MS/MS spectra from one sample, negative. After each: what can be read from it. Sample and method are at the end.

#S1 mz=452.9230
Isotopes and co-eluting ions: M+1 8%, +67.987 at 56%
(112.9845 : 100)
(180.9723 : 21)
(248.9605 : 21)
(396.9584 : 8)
Likely inorganic or metal-containing ion. tR 7.8 min. Energy setting: 25.

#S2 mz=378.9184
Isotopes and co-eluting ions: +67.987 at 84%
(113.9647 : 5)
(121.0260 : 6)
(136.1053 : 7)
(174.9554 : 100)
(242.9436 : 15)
Likely inorganic or metal-containing ion. tR 7.8 min. Energy setting: 25.

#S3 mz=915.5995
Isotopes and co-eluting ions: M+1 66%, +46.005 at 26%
(205.1591 : 32) "C14H21O-"
(277.1802 : 73) "C17H25O3-"
(348.7227 : 25)
(389.2325 : 35) "C23H33O5-"
(607.4014 : 57) "C38H55O6-"
(847.5450 : 26)
(915.5963 : 100) "precursor"
Tentatively CC(C)(C)c1cc(CCC(=O)OCC(CO)(COC(=O)CCc2cc(C(C)(C)C)c(O)c(C(C)(C)C)c2)COC(=O)CCc2cc(C(C)(C)C)c(O)c(C(C)(C)C)c2)cc(C(C)(C)C)c1O (C56H84O10, [M-H]-). Likely class: Benzene and substituted derivatives. A better scan would help confirm this. tR 7.8 min. Energy setting: 25.
Structure candidates for C56H84O10 [M-H]-, most likely first: CC(C)(C)c1cc(CCC(=O)OCC(CO)(COC(=O)CCc2cc(C(C)(C)C)c(O)c(C(C)(C)C)c2)COC(=O)CCc2cc(C(C)(C)C)c(O)c(C(C)(C)C)c2)cc(C(C)(C)C)c1O 0.57; none of these 0.43

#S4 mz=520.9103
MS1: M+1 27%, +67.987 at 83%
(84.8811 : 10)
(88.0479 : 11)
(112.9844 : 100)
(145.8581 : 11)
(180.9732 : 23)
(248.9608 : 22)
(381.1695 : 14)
Likely inorganic or metal-containing ion. tR 7.8 min. Energy setting: 25.

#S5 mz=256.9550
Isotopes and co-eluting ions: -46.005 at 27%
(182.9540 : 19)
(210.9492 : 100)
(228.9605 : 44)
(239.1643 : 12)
Likely inorganic or metal-containing ion. tR 7.8 min. Energy setting: 25.

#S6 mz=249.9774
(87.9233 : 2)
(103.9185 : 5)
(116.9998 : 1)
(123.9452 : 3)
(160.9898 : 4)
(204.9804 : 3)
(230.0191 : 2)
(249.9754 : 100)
Likely inorganic or metal-containing ion. tR 7.8 min. Energy setting: 25.

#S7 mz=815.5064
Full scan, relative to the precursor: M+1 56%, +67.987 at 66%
(112.9841 : 15)
(230.0526 : 22)
(255.2346 : 86)
(255.2561 : 15)
(281.2484 : 100) "C18H33O2-"
(418.8703 : 19)
(747.5195 : 71) "C40H76O10P- loss of CHNaO2"
Tentative composition C41H77NaO12P-. tR 7.8 min. Energy setting: 25.

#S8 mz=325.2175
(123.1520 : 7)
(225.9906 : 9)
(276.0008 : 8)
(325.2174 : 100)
Tentative composition C22H29O2-. A better scan would help confirm this. tR 7.9 min. Energy setting: 25.

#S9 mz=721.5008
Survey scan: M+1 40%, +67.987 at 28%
(108.0153 : 13)
(157.0213 : 15)
(255.2328 : 100) "C16H31O2-"
(329.1378 : 14) "C12H26O8P-"
(580.8895 : 58)
(721.5082 : 48) "precursor"
Tentative composition C38H74O10P-. tR 7.9 min. Energy setting: 25.

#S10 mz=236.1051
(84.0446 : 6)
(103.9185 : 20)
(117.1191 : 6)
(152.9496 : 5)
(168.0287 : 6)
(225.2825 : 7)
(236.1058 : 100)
Likely inorganic or metal-containing ion. A better scan would help confirm this. tR 7.9 min. Energy setting: 25.

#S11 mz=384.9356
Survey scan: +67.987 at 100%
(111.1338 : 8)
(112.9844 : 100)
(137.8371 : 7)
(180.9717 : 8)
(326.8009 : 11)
Likely inorganic or metal-containing ion. tR 8.0 min. Energy setting: 25.

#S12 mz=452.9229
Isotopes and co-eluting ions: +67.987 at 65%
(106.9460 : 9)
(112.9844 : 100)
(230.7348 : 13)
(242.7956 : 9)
Likely inorganic or metal-containing ion. tR 8.0 min. Energy setting: 25.

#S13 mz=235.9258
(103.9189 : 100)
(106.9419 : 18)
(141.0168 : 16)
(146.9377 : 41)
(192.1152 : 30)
Likely inorganic or metal-containing ion. tR 8.0 min. Energy setting: 25.

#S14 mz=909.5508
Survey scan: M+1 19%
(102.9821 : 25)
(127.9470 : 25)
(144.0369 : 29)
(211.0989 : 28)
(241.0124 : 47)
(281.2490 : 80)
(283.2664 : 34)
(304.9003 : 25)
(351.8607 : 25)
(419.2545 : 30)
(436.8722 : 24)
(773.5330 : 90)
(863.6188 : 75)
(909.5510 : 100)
Composition C49H82O13P-; not identified further. A better scan would help confirm this. tR 8.1 min. Energy setting: 25.

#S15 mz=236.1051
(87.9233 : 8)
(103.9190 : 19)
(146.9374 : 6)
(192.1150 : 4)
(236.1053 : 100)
Likely inorganic or metal-containing ion. tR 8.1 min. Energy setting: 25.

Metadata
Source: Homo sapiens
MS platform: Thermo Q Exactive Orbitrap
Sample: a blank or control run
Genotype: control shRNA (shNC)
Medium: DMEM with 10% fetal bovine serum
Extract: methanol-chloroform lipid extraction
Strain: RCC4
Method: negative ion mode
Material: renal cancer cells
Data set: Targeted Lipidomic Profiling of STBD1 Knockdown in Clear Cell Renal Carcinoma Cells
